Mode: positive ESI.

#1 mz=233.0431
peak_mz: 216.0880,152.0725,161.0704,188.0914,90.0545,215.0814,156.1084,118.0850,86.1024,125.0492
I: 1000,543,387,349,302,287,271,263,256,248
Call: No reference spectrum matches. Formula: undetermined. Fragments with one fitting formula: 90.0545 C3H8NO2+. Retention 18 s.

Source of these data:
Species: Mus musculus
Instrument: Bruker impact HD (Q-TOF)
Preparation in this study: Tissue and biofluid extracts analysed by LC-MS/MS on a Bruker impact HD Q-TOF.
Treatment: saline (vehicle control)
Material: maternal liver
Time: embryonic day 17.5
Project: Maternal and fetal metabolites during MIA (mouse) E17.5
